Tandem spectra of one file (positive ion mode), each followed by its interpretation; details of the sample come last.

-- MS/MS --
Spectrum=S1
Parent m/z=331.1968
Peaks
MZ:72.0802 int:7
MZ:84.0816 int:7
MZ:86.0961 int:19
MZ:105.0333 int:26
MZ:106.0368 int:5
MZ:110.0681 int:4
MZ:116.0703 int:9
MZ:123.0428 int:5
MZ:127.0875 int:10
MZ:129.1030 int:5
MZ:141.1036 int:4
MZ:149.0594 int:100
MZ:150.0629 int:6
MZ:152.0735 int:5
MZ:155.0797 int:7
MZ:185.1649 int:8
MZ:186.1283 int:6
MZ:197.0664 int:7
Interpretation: Ion formula probably C14H27N4O5+. tR 56 s.
Peak formulas, by exact mass: 186.1283 C13H16N+; 185.1649 C10H21N2O+; 149.0594 C9H9O2+; 129.1030 C6H13N2O+; 116.0703 C5H10NO2+; 105.0333 C7H5O+; 86.0961 C5H12N+; 84.0816 C5H10N+; 72.0802 C4H10N+
Chance of each structure for C14H26N4O5 [M+H]+: Asn-Val-Val, CC(C)C(NC(=O)C(NC(=O)C(N)CC(N)=O)C(C)C)C(=O)O, p=0.21; something else, p=0.79

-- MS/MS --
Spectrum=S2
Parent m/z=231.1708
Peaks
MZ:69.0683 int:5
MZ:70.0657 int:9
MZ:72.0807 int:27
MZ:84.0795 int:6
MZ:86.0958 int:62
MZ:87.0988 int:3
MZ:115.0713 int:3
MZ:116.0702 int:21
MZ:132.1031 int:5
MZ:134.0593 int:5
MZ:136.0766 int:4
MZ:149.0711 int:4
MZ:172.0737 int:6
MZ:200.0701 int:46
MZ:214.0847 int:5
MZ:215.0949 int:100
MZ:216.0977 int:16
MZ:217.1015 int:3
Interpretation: The ion is C11H23N2O3+. A better scan would help confirm this. tR 51 s.

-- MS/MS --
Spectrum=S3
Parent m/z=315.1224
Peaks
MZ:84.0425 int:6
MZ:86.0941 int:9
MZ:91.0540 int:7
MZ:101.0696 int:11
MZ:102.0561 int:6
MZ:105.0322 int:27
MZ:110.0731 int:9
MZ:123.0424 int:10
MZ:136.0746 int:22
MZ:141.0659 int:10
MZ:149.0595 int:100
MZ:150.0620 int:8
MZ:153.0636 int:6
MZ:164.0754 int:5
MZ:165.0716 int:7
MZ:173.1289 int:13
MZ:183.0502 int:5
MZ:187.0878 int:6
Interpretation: [M+H]+ of C18H18O5, probably Diethylene glycol dibenzoate, O=C(OCCOCCOC(=O)c1ccccc1)c1ccccc1. tR 57 s.
Peak formulas, by exact mass: 149.0595 C9H9O2+ (*CCOC(=O)c1ccccc1); 105.0322 C7H5O+ benzoyl; 91.0540 C7H7+
Chance of each structure for C18H18O5 [M+H]+: Diethylene glycol dibenzoate, O=C(OCCOCCOC(=O)c1ccccc1)c1ccccc1, p=0.75; something else, p=0.25

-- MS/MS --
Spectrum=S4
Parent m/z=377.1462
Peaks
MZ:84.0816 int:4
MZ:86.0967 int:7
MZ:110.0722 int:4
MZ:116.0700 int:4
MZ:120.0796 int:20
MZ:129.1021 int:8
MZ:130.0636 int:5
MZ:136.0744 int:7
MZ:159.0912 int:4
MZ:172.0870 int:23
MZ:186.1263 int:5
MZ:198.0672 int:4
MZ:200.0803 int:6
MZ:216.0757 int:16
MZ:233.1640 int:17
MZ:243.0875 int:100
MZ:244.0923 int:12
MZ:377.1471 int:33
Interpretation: [M+H]+ of C17H20N4O6, probably Riboflavin, Cc1cc2nc3c(=O)[nH]c(=O)nc-3n(CC(O)C(O)C(O)CO)c2cc1C. tR 173 s.
Peak formulas, by exact mass: 377.1471 C17H21N4O6+ (precursor); 243.0875 C12H11N4O2+ (*n1c2nc(=O)[nH]c(=O)c-2nc2cc(C)c(C)cc21); 233.1640 C14H21N2O+; 216.0757 C11H10N3O2+; 200.0803 C11H10N3O+; 186.1263 C13H16N+; 172.0870 C10H10N3+; 159.0912 C10H11N2+; 129.1021 C6H13N2O+; 120.0796 C8H10N+; 86.0967 C5H12N+; 84.0816 C5H10N+
Chance of each structure for C17H20N4O6 [M+H]+: Riboflavin, Cc1cc2nc3c(=O)[nH]c(=O)nc-3n(CC(O)C(O)C(O)CO)c2cc1C, p=0.87; something else, p=0.13

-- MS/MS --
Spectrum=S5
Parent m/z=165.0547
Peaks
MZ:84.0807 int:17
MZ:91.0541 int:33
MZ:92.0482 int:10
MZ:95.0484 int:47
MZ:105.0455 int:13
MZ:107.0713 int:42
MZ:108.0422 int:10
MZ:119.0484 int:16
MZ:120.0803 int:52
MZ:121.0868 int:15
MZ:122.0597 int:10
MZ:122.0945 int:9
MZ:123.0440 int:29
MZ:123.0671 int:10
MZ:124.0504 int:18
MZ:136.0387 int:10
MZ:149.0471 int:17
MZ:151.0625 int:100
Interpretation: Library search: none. Formula: undetermined. Precursor loses C2H2O to 123.0440, CH2O2 to 119.0484, C2H2O3 to 91.0541. Low-mass fragments fit 91.0541 C7H7+. tR 21 s.

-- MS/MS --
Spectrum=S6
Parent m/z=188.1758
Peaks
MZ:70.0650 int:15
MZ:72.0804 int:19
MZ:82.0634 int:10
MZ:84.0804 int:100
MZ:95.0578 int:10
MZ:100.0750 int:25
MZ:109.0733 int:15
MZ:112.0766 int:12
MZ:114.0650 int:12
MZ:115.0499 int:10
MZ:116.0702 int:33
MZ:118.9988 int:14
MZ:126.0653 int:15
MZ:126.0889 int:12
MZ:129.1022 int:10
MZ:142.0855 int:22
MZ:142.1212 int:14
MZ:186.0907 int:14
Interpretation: Ion C9H22N3O+, likely [M+H]+ of C9H21N3O; structure open. tR 15 s.

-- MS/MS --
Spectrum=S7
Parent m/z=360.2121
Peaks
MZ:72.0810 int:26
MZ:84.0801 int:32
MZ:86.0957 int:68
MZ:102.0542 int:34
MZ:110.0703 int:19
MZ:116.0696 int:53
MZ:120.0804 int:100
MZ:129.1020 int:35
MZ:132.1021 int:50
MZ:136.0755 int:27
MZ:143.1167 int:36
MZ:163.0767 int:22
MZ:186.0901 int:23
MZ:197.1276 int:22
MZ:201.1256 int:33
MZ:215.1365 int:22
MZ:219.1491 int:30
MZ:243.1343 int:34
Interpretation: Ion C16H30N3O6+, likely [M+H]+ of C16H29N3O6; structure open. tR 168 s.
Peak formulas, by exact mass: 243.1343 C11H19N2O4+; 219.1491 C13H19N2O+; 197.1276 C10H17N2O2+; 186.0901 C12H12NO+; 143.1167 C7H15N2O+; 136.0755 C8H10NO+; 132.1021 C6H14NO2+; 129.1020 C6H13N2O+; 120.0804 C8H10N+; 116.0696 C5H10NO2+; 110.0703 C5H8N3+; 102.0542 C4H8NO2+; 86.0957 C5H12N+; 84.0801 C5H10N+; 72.0810 C4H10N+

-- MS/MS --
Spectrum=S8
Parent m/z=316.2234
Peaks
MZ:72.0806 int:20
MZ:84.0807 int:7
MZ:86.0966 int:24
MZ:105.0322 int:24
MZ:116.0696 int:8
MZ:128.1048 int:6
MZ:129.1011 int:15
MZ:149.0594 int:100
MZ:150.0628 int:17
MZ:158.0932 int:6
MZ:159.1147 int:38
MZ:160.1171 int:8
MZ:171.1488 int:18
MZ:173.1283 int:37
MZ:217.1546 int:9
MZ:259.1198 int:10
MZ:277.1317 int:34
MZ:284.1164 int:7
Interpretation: Ion formula probably C15H30N3O4+. This spectrum alone may not be enough to confirm it. tR 139 s.
Peak formulas, by exact mass: 217.1546 C10H21N2O3+ loss of C5H9NO; 173.1283 C8H17N2O2+; 171.1488 C9H19N2O+; 149.0594 C9H9O2+; 129.1011 C6H13N2O+; 116.0696 C5H10NO2+; 105.0322 C5H3N3+•; 86.0966 C5H12N+; 84.0807 C5H10N+; 72.0806 C4H10N+

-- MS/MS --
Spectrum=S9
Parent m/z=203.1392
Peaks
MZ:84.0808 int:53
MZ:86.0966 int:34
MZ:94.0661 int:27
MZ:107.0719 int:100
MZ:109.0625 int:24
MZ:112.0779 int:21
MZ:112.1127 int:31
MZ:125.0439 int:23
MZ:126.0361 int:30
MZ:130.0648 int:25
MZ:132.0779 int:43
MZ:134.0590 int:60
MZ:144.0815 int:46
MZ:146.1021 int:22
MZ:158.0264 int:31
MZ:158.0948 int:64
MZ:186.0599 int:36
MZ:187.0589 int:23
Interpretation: Ion formula probably C9H19N2O3+. tR 27 s.

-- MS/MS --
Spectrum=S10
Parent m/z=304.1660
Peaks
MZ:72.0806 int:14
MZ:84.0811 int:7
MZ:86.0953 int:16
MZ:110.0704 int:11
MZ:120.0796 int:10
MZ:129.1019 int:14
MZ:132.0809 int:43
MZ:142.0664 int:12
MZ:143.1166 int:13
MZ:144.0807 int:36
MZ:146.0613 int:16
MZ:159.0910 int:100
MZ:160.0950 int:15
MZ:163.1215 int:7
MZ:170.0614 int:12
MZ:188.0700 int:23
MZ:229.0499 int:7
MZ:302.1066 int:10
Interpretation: Likely tryptophylvaline, CC(C)C(NC(=O)C(N)Cc1c[nH]c2ccccc12)C(=O)O or a close isomer (C16H21N3O3, [M+H]+). Likely class: Carboxylic acids and derivatives. tR 160 s.
Peak formulas, by exact mass: 188.0700 C11H10NO2+; 159.0910 C10H11N2+; 144.0807 C10H10N+; 143.1166 C7H15N2O+; 132.0809 C9H10N+; 129.1019 C6H13N2O+; 120.0796 C8H10N+; 110.0704 C5H8N3+; 86.0953 C5H12N+; 84.0811 C5H10N+; 72.0806 C4H10N+
Chance of each structure for C16H21N3O3 [M+H]+: tryptophylvaline, CC(C)C(NC(=O)C(N)Cc1c[nH]c2ccccc12)C(=O)O, p=0.70; something else, p=0.30

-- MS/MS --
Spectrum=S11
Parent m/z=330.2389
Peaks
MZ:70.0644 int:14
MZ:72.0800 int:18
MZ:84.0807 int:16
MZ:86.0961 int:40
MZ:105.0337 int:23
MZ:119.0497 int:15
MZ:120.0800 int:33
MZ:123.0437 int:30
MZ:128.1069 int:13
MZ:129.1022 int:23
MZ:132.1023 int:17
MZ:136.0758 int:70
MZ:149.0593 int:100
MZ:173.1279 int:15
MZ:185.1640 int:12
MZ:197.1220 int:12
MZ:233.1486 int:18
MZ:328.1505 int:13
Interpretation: Ion formula probably C16H32N3O4+. tR 165 s.
Peak formulas, by exact mass: 233.1486 C10H21N2O4+ loss of C6H11N; 185.1640 C10H21N2O+; 173.1279 C8H17N2O2+; 149.0593 C9H9O2+; 136.0758 C8H10NO+; 132.1023 C6H14NO2+; 129.1022 C6H13N2O+; 128.1069 C7H14NO+; 123.0437 C7H7O2+; 120.0800 C8H10N+; 119.0497 C8H7O+; 105.0337 C7H5O+; 86.0961 C5H12N+; 84.0807 C5H10N+; 72.0800 C4H10N+; 70.0644 C4H8N+

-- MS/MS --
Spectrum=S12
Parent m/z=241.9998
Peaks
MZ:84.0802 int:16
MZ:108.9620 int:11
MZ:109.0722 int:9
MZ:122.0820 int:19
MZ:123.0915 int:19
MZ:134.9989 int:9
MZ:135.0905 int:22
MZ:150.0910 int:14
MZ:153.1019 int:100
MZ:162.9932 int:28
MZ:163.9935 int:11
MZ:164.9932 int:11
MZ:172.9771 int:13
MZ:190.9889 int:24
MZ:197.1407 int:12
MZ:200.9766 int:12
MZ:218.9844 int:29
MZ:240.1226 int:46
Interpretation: Likely inorganic or metal-containing ion. A better scan would help confirm this. tR 13 s.

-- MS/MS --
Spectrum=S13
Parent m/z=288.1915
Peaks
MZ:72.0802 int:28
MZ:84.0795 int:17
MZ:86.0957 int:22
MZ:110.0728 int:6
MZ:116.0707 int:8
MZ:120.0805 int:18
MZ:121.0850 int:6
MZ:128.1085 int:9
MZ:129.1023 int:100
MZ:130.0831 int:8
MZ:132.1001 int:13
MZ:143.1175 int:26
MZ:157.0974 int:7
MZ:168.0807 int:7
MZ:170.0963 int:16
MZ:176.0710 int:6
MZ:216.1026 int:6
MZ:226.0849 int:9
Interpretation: Ion C13H26N3O4+, likely [M+H]+ of C13H25N3O4; structure open. tR 152 s.
Peak formulas, by exact mass: 170.0963 C12H12N+; 157.0974 C7H13N2O2+; 143.1175 C7H15N2O+; 129.1023 C6H13N2O+; 120.0805 C8H10N+; 116.0707 C5H10NO2+; 86.0957 C5H12N+; 72.0802 C4H10N+

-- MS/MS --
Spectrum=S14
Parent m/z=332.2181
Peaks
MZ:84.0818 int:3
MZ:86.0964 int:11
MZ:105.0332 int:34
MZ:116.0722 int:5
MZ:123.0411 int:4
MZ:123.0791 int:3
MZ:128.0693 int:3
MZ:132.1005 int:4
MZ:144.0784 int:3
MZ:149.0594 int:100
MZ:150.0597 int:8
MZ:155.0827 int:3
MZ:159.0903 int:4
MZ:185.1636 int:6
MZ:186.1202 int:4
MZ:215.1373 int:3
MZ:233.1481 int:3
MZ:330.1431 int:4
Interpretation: Ion formula probably C15H30N3O5+. tR 62 s.
Peak formulas, by exact mass: 185.1636 C10H21N2O+; 149.0594 C9H9O2+; 105.0332 C7H5O+; 86.0964 C5H12N+

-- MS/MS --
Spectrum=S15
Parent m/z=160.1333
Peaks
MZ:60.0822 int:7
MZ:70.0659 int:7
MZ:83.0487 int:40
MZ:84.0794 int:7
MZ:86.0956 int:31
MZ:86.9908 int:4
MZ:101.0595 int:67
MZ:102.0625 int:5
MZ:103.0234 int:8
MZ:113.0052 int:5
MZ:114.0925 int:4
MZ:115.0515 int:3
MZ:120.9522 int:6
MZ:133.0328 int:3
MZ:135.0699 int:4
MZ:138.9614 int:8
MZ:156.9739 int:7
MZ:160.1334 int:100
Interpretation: The ion is C8H18NO2+. A better scan would help confirm this. tR 16 s.
Peak formulas, by exact mass: 160.1334 C8H18NO2+ (precursor); 101.0595 C5H9O2+ loss of C3H9N; 86.0956 C5H12N+ loss of C3H6O2; 83.0487 C5H7O+ loss of C3H11NO; 70.0659 C4H8N+ loss of C4H10O2

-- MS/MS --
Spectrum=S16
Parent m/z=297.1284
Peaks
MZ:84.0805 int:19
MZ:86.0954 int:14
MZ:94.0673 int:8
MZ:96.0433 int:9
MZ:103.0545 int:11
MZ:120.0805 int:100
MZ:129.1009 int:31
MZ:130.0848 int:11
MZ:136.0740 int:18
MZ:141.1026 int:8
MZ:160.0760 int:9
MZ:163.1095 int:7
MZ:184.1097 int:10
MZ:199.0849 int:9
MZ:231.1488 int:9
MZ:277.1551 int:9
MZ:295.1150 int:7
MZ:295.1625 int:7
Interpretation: Ion C14H21N2O3S+, likely [M+H]+ of C14H20N2O3S; structure open. A better scan would help confirm this. tR 154 s.
Peak formulas, by exact mass: 231.1488 C14H19N2O+ loss of H2O2S; 160.0760 C10H10NO+; 141.1026 C7H13N2O+; 120.0805 C8H10N+; 103.0545 C8H7+; 96.0433 C5H6NO+; 86.0954 C5H12N+; 84.0805 C5H10N+

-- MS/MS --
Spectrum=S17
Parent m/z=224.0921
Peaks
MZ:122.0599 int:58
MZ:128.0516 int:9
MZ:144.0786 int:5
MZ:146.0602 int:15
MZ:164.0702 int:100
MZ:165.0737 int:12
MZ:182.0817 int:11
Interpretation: Ion formula probably C11H14NO4+. This spectrum alone may not be enough to confirm it. tR 157 s.
Peak formulas, by exact mass: 182.0817 C9H12NO3+ loss of C2H2O; 164.0702 C9H10NO2+ loss of C2H4O2; 146.0602 C9H8NO+ loss of C2H6O3; 122.0599 C7H8NO+

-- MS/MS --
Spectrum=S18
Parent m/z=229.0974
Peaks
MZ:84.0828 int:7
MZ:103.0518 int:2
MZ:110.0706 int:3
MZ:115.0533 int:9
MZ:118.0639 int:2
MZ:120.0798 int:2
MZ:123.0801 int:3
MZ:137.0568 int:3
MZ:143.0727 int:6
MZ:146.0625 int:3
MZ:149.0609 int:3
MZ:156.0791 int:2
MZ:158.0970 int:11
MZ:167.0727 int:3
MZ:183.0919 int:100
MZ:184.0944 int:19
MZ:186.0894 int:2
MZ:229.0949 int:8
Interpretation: Tentatively CC1=NC(C(=O)O)Cc2c1[nH]c1ccccc21 (C13H12N2O2, [M+H]+). tR 158 s.
Peak formulas, by exact mass: 229.0949 C13H13N2O2+ (precursor); 183.0919 C12H11N2+ loss of CH2O2; 158.0970 C11H12N+ loss of C2HNO2; 115.0533 C9H7+
Chance of each structure for C13H12N2O2 [M+H]+: CC1=NC(C(=O)O)Cc2c1[nH]c1ccccc21, p=0.69; something else, p=0.31

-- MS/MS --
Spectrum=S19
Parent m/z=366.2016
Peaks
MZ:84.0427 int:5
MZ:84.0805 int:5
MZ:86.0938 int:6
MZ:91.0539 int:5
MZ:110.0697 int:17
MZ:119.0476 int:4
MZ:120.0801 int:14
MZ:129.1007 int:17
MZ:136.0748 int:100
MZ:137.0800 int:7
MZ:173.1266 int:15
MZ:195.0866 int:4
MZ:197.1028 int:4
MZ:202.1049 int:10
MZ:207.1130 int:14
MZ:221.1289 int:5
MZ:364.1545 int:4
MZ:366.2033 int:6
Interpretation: Ion C18H28N3O5+, likely [M+H]+ of C18H27N3O5; structure open. tR 168 s.
Peak formulas, by exact mass: 366.2033 C18H28N3O5+ (precursor); 221.1289 C12H17N2O2+; 207.1130 C11H15N2O2+; 136.0748 C8H10NO+; 120.0801 C8H10N+; 91.0539 C7H7+; 84.0805 C5H10N+
Chance of each structure for C18H27N3O5 [M+H]+: Ala-Tyr-Leu, CC(C)CC(NC(=O)C(Cc1ccc(O)cc1)NC(=O)C(C)N)C(=O)O, p=0.05; Ala-Tyr-Ile, CCC(C)C(NC(=O)C(Cc1ccc(O)cc1)NC(=O)C(C)N)C(=O)O, p=0.04; Tyr-Ala-Leu, CC(C)CC(NC(=O)C(C)NC(=O)C(N)Cc1ccc(O)cc1)C(=O)O, p=0.04; something else, p=0.87

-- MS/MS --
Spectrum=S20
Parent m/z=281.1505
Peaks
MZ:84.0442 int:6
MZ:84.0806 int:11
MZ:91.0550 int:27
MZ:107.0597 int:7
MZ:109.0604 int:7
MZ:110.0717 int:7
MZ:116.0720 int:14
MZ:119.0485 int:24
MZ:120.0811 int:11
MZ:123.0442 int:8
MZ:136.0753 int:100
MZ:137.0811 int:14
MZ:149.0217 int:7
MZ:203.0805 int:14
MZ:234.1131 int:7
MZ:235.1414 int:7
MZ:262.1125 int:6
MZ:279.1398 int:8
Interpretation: [M+H]+ of C14H20N2O4; a weak lead is Tyrosyl-Valine, CC(C)C(NC(=O)C(N)Cc1ccc(O)cc1)C(=O)O or something close to it. tR 39 s.
Peak formulas, by exact mass: 234.1131 C13H16NO3+ loss of CH5NO; 203.0805 C11H11N2O2+ loss of C3H10O2; 136.0753 C8H10NO+; 123.0442 C7H7O2+; 120.0811 C8H10N+; 119.0485 C8H7O+; 109.0604 C2H9N2O3+; 107.0597 C6H7N2+; 91.0550 C7H7+; 84.0806 C5H10N+; 84.0442 C4H6NO+
Chance of each structure for C14H20N2O4 [M+H]+: Tyrosyl-Valine, CC(C)C(NC(=O)C(N)Cc1ccc(O)cc1)C(=O)O, p=0.51; Val-Tyr, CC(C)C(N)C(=O)NC(Cc1ccc(O)cc1)C(=O)O, p=0.04; something else, p=0.45

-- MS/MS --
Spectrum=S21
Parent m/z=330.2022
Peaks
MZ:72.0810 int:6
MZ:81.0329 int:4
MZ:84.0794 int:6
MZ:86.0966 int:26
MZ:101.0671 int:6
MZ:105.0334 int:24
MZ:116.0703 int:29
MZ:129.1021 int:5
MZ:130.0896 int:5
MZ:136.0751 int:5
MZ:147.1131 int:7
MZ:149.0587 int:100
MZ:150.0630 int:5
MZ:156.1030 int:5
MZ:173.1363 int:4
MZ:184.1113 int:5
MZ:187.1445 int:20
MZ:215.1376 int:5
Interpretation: Ion formula probably C15H28N3O5+. This spectrum alone may not be enough to confirm it. tR 138 s.
Peak formulas, by exact mass: 215.1376 C10H19N2O3+; 187.1445 C9H19N2O2+; 184.1113 C13H14N+; 149.0587 C9H9O2+; 147.1131 C6H15N2O2+; 136.0751 C8H10NO+; 129.1021 C6H13N2O+; 116.0703 C5H10NO2+; 105.0334 C7H5O+; 86.0966 C5H12N+; 81.0329 C5H5O+; 72.0810 C4H10N+

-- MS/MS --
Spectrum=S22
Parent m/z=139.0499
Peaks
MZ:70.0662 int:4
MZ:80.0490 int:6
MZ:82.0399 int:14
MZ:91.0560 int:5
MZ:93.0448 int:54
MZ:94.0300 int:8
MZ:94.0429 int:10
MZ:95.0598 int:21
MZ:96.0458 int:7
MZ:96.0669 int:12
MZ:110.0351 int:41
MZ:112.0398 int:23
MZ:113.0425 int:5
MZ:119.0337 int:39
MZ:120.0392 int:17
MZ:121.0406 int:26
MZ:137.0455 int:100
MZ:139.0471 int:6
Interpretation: [M+H]+ of C6H6N2O2, probably Urocanic acid, O=C(O)C=Cc1cnc[nH]1. tR 20 s.

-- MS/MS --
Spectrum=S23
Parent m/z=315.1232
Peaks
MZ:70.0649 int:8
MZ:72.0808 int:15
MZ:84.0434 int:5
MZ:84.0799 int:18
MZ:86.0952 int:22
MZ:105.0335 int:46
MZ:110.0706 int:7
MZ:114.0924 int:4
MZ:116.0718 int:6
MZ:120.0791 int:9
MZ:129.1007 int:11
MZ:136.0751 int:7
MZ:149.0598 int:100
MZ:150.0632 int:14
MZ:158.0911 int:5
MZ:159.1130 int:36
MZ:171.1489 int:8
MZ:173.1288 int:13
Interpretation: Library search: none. Formula: undetermined. Low-mass fragments fit 110.0706 C5H8N3+, 86.0952 C5H12N+, 84.0799 C5H10N+, 72.0808 C4H10N+, 70.0649 C4H8N+. tR 141 s.

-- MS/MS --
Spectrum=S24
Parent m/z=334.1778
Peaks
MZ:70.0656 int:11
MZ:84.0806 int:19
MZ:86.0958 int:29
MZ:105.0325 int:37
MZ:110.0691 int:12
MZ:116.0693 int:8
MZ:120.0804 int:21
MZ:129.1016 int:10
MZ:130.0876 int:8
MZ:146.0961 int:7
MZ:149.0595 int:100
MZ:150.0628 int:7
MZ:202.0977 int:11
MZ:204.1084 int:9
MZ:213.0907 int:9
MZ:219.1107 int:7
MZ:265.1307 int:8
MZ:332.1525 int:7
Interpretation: Ion formula probably C17H24N3O4+. This spectrum alone may not be enough to confirm it. tR 157 s.
Peak formulas, by exact mass: 213.0907 C14H13O2+; 202.0977 C11H12N3O+; 149.0595 C9H9O2+; 146.0961 C10H12N+; 129.1016 C6H13N2O+; 120.0804 C8H10N+; 105.0325 C7H5O+; 86.0958 C5H12N+; 84.0806 C5H10N+; 70.0656 C4H8N+
Chance of each structure for C17H23N3O4 [M+H]+: Ala-Pro-Phe, CC(N)C(=O)N1CCCC1C(=O)NC(Cc1ccccc1)C(=O)O, p=0.39; something else, p=0.61

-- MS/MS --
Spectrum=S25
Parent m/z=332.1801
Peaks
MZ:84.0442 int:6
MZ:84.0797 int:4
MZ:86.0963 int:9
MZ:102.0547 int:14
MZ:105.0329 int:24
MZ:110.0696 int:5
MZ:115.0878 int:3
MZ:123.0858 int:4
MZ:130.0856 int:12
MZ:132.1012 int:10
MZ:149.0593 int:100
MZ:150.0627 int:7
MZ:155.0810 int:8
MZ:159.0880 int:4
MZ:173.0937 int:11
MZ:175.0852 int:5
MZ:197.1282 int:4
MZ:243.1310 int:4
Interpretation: Ion C14H26N3O6+, likely [M+H]+ of C14H25N3O6; structure open. tR 71 s.
Peak formulas, by exact mass: 197.1282 C10H17N2O2+; 175.0852 C10H11N2O+; 173.0937 C10H11N3+•; 155.0810 C7H11N2O2+; 149.0593 C9H9O2+; 132.1012 C6H14NO2+; 130.0856 C6H12NO2+; 105.0329 C7H5O+; 102.0547 C4H8NO2+; 86.0963 C5H12N+; 84.0442 C4H6NO+

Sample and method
Source: Homo sapiens
Instrument: maXis
Study design: Human fecal samples were collected at baseline and after ketone supplementation added to a ketogenic diet. The untargeted metabolomics design compares the same participants before and after supplementation.
Preparation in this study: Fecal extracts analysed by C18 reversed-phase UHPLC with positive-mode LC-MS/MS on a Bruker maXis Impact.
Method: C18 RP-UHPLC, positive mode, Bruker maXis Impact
Time: post supplementation
Treatment: ketone supplementation with ketogenic diet
Material: feces
Title: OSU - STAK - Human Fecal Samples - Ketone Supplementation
Keywords: fecal, ketone, human
Repository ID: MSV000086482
